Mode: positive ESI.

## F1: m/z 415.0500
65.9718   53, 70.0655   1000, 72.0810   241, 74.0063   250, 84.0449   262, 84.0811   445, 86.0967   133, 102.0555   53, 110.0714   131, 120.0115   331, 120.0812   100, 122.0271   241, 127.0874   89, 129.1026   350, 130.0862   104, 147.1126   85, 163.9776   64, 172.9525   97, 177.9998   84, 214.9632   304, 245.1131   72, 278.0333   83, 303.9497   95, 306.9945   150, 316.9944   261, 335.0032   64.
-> Low-mass fragments fit 147.1126 C6H15N2O2+, 130.0862 C6H12NO2+, 129.1026 C6H13N2O+, 120.0812 C8H10N+, 110.0714 C5H8N3+, 102.0555 C4H8NO2+, 86.0967 C5H12N+, 84.0811 C5H10N+, 84.0449 C4H6NO+, 72.0810 C4H10N+, 70.0655 C4H8N+. Commonly read as 84.0811 (lysine or pipecolate immonium), 84.0449 (glutamate or glutamine fragment), 70.0655 (proline immonium), though other structures fit. tR 0.3 min.

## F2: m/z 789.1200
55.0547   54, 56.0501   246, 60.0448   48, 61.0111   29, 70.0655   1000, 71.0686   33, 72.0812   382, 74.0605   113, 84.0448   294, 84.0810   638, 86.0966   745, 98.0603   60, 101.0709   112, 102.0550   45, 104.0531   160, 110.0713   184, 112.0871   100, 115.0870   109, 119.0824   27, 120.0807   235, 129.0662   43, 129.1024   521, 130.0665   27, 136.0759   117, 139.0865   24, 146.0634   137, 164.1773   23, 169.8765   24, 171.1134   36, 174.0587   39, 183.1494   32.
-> Low-mass fragments fit 136.0759 C8H10NO+, 129.1024 C6H13N2O+, 120.0807 C8H10N+, 115.0870 C5H11N2O+, 112.0871 C5H10N3+, 110.0713 C5H8N3+, 101.0709 C4H9N2O+, 98.0603 C5H8NO+, 86.0966 C5H12N+, 84.0810 C5H10N+, 84.0448 C4H6NO+, 74.0605 C3H8NO+, 72.0812 C4H10N+, 70.0655 C4H8N+, 56.0501 C3H6N+, 55.0547 C4H7+. Commonly read as 120.0807 (phenylalanine immonium), 110.0713 (histidine immonium), 86.0966 (leucine or isoleucine immonium), though other structures fit. tR 3.7 min.

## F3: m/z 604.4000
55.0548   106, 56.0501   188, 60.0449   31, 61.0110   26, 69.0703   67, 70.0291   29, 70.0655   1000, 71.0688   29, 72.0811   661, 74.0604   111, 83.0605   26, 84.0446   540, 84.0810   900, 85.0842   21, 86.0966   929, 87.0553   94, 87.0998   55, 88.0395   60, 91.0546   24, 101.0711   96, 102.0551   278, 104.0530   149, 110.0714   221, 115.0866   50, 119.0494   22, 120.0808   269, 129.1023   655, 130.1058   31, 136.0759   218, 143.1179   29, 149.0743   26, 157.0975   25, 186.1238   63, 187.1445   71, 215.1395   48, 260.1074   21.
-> Low-mass fragments fit 136.0759 C8H10NO+, 129.1023 C6H13N2O+, 120.0808 C8H10N+, 115.0866 C5H11N2O+, 110.0714 C5H8N3+, 102.0551 C4H8NO2+, 101.0711 C4H9N2O+, 88.0395 C3H6NO2+, 87.0553 C3H7N2O+, 86.0966 C5H12N+, 84.0810 C5H10N+, 84.0446 C4H6NO+, 74.0604 C3H8NO+, 72.0811 C4H10N+, 70.0655 C4H8N+, 69.0703 C5H9+, 56.0501 C3H6N+, 55.0548 C4H7+. Commonly read as 136.0759 (tyrosine immonium), 120.0808 (phenylalanine immonium), 110.0714 (histidine immonium), though other structures fit. tR 3.8 min.

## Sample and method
Source: Mus musculus
MS platform: Q Exactive
Preparation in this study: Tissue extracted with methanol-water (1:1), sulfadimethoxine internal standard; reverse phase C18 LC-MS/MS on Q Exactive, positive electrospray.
Sample metadata: material: jejunum; extract: methanol-water (1:1); method: reverse phase C18, positive ESI, Q Exactive
Title: ABX 3D Mouse Plates 1-16
MassIVE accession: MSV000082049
